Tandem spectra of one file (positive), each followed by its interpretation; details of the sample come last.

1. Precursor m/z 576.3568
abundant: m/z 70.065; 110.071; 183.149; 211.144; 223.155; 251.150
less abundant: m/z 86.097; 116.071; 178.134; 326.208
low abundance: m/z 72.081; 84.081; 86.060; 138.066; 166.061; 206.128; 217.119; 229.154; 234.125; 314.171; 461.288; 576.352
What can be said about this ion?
Unknown. Elutes at 0.7 min.

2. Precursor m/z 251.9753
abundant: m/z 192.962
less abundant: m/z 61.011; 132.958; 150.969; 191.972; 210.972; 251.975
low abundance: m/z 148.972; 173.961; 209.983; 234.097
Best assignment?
Likely inorganic or metal-containing ion. (p = 0.80). Elutes at 0.7 min.

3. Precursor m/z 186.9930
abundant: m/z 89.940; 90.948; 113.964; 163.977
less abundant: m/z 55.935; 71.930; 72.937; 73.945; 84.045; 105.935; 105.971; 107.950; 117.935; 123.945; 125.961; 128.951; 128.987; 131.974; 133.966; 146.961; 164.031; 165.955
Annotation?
Likely inorganic or metal-containing ion. (p = 0.80). Elutes at 0.7 min.

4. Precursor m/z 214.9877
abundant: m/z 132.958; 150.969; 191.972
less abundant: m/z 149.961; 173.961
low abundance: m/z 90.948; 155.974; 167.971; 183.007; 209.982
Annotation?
Likely inorganic or metal-containing ion. (p = 0.80). Elutes at 0.7 min.

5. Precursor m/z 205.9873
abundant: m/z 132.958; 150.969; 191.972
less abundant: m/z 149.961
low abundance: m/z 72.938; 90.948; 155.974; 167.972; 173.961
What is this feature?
Likely inorganic or metal-containing ion. (p = 0.80). Elutes at 0.8 min.

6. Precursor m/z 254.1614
abundant: m/z 195.113 [C10H15N2O2+ (CH5N3 lost)]; 254.161 [precursor]
less abundant: m/z 182.045; 189.976
low abundance: m/z 70.066; 130.963; 154.050; 167.118 [C9H15N2O+ (C2H5N3O lost)]; 170.914; 188.925; 194.129 [C10H16N3O+ (CH4N2O lost)]; 212.925; 230.935; 237.135 [C11H17N4O2+ (NH3 lost)]
What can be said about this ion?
[M+H]+ of C11H19N5O2; a weak lead is Verpacamide A, NC(N)=NCCCC1NC(=O)C2CCCN2C1=O or something close to it. Likely class: Carboxylic acids and derivatives. (p = 0.68). Elutes at 0.9 min.
Candidates for C11H19N5O2 [M+H]+, with the chance of each: 0.68 Verpacamide A, NC(N)=NCCCC1NC(=O)C2CCCN2C1=O; 0.32 other

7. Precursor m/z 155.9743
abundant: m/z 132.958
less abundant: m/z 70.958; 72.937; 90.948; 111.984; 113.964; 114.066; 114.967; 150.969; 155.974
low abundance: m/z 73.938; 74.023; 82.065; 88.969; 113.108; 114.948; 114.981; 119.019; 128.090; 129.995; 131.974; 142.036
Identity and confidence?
Likely inorganic or metal-containing ion. (p = 0.80). Elutes at 0.9 min.

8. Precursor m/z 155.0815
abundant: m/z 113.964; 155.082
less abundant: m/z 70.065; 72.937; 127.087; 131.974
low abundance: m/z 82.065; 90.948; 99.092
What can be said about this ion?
Ion formula C7H11N2O2+; adduct and structure open. Some main peaks are unassigned, so the spectrum may be mixed. Elutes at 1.0 min.

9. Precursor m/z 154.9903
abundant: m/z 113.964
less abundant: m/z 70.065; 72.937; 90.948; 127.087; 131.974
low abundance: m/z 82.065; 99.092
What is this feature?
Likely iron adduct ion: FeC4H7N2O+. (p = 0.95). Elutes at 1.0 min.

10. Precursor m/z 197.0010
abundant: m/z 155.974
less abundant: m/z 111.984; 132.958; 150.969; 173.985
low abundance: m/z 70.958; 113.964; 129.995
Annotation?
Likely inorganic or metal-containing ion. (p = 0.80). Elutes at 1.0 min.

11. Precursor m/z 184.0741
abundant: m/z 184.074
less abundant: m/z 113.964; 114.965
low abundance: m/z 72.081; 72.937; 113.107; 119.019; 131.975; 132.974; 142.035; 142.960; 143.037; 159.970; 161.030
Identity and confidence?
Unknown. Elutes at 1.1 min.

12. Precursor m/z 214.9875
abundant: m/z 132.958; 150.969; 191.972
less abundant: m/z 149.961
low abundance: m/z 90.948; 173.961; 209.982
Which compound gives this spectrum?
Likely inorganic or metal-containing ion. (p = 0.80). Elutes at 1.1 min.

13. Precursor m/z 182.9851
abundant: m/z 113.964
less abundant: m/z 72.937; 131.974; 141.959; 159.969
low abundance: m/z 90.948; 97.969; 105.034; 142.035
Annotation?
Likely inorganic or metal-containing ion. (p = 0.80). Elutes at 1.1 min.

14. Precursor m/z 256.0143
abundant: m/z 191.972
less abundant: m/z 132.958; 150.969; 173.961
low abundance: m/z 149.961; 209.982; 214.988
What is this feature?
Likely inorganic or metal-containing ion. (p = 0.80). Elutes at 1.3 min.

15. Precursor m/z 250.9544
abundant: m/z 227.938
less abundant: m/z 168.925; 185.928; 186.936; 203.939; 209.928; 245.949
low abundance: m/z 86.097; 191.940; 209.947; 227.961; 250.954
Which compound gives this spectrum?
Likely inorganic or metal-containing ion. (p = 0.80). Elutes at 1.4 min.

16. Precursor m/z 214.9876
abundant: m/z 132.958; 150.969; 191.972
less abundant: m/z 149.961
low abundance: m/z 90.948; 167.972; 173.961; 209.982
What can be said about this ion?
Likely inorganic or metal-containing ion. (p = 0.80). Elutes at 1.7 min.

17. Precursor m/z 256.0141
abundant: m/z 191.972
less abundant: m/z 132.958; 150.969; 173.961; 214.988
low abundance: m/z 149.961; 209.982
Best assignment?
Likely inorganic or metal-containing ion. (p = 0.80). Elutes at 1.8 min.

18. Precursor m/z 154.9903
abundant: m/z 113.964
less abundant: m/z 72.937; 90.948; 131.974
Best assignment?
Likely inorganic or metal-containing ion. (p = 0.80). Elutes at 1.8 min.

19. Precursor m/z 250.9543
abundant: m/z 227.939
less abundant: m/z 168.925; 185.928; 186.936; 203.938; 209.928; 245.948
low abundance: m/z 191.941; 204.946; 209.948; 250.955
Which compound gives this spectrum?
Likely inorganic or metal-containing ion. (p = 0.80). Elutes at 1.8 min.

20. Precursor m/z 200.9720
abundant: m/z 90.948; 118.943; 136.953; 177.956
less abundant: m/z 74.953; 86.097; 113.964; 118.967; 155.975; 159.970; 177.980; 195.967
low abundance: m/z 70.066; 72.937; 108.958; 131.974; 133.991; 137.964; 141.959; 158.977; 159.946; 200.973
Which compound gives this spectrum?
Likely inorganic or metal-containing ion. (p = 0.80). Elutes at 1.9 min.

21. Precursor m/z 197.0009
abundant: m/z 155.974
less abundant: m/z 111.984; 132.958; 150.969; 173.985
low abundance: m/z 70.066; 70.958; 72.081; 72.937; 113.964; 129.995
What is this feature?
Likely inorganic or metal-containing ion. (p = 0.80). Elutes at 2.1 min.

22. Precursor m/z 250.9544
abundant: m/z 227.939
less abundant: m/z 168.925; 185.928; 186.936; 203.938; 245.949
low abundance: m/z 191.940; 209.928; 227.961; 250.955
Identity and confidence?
Likely inorganic or metal-containing ion. (p = 0.80). Elutes at 2.2 min.

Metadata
Sample origin: Eubacterium hallii
Instrument: Q Exactive
Study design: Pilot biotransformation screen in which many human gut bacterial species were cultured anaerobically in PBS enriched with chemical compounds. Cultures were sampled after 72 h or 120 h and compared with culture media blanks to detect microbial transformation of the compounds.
Run details: extract: methanol-water 1:1; setting: anaerobic; time: 72 h; material: bacterial culture; method: reverse phase C18, positive mode, Q Exactive; medium: PBS 1x enriched with chemical compounds
Study: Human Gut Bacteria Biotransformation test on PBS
